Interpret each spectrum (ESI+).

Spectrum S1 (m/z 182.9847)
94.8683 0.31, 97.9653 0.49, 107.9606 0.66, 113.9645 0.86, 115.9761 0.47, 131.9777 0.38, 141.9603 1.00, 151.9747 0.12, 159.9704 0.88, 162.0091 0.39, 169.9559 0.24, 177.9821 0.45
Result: Likely inorganic or metal-containing ion. (p = 0.80). tR 48 s.

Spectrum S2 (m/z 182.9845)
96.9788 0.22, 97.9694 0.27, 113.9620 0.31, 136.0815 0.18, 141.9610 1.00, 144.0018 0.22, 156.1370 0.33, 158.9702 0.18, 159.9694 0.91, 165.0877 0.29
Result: Likely inorganic or metal-containing ion. (p = 0.80). tR 50 s.

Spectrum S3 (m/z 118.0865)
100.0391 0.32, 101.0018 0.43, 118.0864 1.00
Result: Best ion formula, uncertain: C5H12NO2+. A better scan would help confirm this. tR 51 s.

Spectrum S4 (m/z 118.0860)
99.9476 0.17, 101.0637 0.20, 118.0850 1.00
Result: Best ion formula, uncertain: C5H12NO2+. A better scan would help confirm this. tR 53 s.

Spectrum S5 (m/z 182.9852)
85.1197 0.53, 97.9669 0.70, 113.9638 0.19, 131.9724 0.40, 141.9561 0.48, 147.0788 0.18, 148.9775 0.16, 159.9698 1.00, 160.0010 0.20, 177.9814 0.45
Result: Likely inorganic or metal-containing ion. (p = 0.80). tR 54 s.

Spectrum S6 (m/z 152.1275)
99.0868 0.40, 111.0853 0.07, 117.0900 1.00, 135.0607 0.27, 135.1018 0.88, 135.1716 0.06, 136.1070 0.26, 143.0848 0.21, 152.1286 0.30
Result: Ion C6H18NO3+, likely [M+NH4]+ of C6H14O3; structure open. A better scan would help confirm this. (p = 0.92). tR 55 s.
Chance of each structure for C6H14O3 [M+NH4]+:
12% 1,1'-oxydi-2-propanol, CC(O)COCC(C)O
9% 2-(2-Ethoxyethoxy)ethanol, CCOCCOCCO
79% none of these
Peak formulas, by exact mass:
117.0900 C6H13O2+ (loss of H2O + NH3)
135.1018 C6H15O3+ (loss of NH3)
152.1286 C6H18NO3+ (precursor)

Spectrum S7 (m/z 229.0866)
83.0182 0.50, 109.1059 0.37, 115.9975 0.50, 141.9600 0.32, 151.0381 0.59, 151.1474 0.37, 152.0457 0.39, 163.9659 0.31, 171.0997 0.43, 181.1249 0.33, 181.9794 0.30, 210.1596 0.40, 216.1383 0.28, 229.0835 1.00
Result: The ion is C14H13O3+. A better scan would help confirm this. Some main peaks are unassigned, so the spectrum may be mixed. tR 59 s.

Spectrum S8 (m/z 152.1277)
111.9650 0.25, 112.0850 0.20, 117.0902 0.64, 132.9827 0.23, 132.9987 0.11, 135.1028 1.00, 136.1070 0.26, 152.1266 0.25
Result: Ion C6H18NO3+, likely [M+NH4]+ of C6H14O3; structure open. A better scan would help confirm this. (p = 0.75). tR 68 s.
Chance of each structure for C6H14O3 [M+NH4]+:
12% 1,1'-oxydi-2-propanol, CC(O)COCC(C)O
9% poly(propylene glycol) macromolecule, CC(O)COC(C)CO
5% 3-(3-hydroxypropoxy)propan-1-ol, OCCCOCCCO
74% none of these
Peak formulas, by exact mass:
117.0902 C6H13O2+ (loss of H2O + NH3)
135.1028 C6H15O3+ (loss of NH3)
152.1266 C6H18NO3+ (precursor)

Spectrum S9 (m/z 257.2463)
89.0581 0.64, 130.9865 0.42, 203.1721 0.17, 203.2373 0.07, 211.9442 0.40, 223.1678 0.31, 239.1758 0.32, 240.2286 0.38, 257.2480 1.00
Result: Best ion formula, uncertain: C16H33O2+. A better scan would help confirm this. Some main peaks are unassigned, so the spectrum may be mixed. tR 73 s.

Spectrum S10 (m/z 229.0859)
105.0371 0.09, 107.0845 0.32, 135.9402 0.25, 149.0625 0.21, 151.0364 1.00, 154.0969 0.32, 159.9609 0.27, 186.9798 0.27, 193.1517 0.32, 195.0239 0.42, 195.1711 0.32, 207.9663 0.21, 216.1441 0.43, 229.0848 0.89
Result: The ion is C14H13O3+. A better scan would help confirm this. Some main peaks are unassigned, so the spectrum may be mixed. tR 79 s.

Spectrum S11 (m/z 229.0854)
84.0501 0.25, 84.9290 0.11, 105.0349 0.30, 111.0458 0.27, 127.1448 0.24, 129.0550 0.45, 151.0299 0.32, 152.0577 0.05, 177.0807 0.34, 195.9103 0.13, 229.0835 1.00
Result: Best ion formula, uncertain: C14H13O3+. A better scan would help confirm this. tR 83 s.

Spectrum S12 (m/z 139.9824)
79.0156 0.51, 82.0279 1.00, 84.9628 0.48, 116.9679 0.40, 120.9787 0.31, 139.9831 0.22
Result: Likely inorganic or metal-containing ion. A better scan would help confirm this. (p = 0.67). tR 88 s.

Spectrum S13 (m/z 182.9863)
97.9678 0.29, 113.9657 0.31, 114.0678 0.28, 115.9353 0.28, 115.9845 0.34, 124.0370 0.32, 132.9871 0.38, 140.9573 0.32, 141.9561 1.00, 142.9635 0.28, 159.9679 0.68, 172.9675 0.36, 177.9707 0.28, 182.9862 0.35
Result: Likely inorganic or metal-containing ion. A better scan would help confirm this. (p = 0.78). tR 92 s.

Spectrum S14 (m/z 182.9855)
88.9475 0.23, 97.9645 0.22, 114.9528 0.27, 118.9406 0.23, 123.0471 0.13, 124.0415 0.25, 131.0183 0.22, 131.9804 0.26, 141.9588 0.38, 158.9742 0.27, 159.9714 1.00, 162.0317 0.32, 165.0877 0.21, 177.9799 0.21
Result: Likely inorganic or metal-containing ion. A better scan would help confirm this. (p = 0.75). tR 107 s.

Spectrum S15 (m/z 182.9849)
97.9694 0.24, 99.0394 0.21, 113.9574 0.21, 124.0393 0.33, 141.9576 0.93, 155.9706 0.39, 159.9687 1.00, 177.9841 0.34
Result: Likely inorganic or metal-containing ion. (p = 0.80). tR 110 s.

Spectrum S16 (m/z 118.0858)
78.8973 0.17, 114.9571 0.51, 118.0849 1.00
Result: Best ion formula, uncertain: C5H12NO2+. A better scan would help confirm this. tR 115 s.

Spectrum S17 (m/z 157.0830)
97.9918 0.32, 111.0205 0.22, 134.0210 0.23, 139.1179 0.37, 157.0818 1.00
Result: Best ion formula, uncertain: C6H14NaO3+. Another ion of the same compound would help confirm this. tR 118 s.

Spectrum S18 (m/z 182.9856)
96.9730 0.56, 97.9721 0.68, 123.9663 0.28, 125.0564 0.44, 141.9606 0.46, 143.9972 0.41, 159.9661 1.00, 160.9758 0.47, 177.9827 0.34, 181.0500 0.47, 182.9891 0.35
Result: Likely inorganic or metal-containing ion. A better scan would help confirm this. (p = 0.76). tR 121 s.

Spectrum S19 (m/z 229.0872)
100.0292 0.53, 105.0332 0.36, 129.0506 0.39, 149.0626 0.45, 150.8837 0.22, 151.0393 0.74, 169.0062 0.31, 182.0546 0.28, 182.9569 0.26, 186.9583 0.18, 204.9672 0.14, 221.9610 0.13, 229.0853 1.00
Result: The ion is C14H13O3+. A better scan would help confirm this. tR 123 s.

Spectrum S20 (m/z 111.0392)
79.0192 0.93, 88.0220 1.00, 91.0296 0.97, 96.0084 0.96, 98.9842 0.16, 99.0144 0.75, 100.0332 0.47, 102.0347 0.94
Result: No annotation. tR 125 s.

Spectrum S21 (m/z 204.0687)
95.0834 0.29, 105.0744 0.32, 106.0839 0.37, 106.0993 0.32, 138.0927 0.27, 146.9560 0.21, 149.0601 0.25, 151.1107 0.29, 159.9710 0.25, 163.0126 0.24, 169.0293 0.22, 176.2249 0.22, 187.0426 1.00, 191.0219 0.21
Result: Best ion formula, uncertain: C8H14NO3S+. Another ion of the same compound would help confirm this. Some main peaks are unassigned, so the spectrum may be mixed. tR 130 s.

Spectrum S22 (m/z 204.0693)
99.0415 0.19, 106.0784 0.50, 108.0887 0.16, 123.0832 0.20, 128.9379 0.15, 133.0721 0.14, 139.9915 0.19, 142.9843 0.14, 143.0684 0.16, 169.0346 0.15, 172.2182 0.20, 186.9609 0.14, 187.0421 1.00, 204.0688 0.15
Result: Best ion formula, uncertain: C8H14NO3S+. Another ion of the same compound would help confirm this. tR 131 s.

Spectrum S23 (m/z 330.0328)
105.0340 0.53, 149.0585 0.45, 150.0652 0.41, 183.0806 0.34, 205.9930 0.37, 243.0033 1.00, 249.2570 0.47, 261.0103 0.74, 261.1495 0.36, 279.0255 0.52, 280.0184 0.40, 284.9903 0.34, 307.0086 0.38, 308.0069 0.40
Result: Unknown. tR 132 s.

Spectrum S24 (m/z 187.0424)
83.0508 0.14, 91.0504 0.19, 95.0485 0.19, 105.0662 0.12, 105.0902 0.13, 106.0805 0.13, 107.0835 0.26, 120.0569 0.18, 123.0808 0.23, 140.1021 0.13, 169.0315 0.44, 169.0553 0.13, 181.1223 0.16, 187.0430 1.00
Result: Ion C8H11O3S+, likely [M+H]+ of C8H10O3S; structure open. tR 132 s.

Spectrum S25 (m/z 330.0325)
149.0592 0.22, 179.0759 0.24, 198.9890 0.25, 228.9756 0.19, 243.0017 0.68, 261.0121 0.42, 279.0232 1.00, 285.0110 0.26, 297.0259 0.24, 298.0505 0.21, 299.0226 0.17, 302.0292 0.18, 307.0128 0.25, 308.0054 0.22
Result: Neutral losses: CH3NO to 285.0110. tR 134 s.

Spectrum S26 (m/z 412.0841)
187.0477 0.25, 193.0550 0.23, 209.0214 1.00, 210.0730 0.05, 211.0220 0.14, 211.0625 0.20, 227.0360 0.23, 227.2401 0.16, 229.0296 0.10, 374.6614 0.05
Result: Formula candidates: C13H22N3O8S2+ (86% of fragment height). tR 136 s.

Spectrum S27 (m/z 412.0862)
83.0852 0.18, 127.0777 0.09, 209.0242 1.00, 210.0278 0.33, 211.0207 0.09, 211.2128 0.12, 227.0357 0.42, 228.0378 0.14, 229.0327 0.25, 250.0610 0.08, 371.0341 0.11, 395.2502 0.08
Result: Formula candidates: C18H17ClF2N3O4+ (80% of fragment height). Low-mass fragments fit 83.0852 C6H11+. tR 139 s.

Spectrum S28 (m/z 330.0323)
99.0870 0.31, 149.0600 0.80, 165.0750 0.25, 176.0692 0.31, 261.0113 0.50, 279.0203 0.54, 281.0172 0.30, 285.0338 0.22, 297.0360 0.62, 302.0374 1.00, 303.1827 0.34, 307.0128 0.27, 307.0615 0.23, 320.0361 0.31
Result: Neutral losses: CO to 302.0374. tR 142 s.

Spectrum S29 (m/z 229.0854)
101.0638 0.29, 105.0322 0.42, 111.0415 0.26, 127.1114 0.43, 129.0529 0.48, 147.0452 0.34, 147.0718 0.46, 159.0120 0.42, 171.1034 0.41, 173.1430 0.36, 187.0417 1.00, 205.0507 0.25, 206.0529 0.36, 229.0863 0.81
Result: The ion is C14H13O3+. A better scan would help confirm this. Some main peaks are unassigned, so the spectrum may be mixed. tR 146 s.

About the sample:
Study organism: Homo sapiens
Instrument: maXis
Method: UPLC-Q-TOF maXis positive mode
Material: personal beauty product
Dataset: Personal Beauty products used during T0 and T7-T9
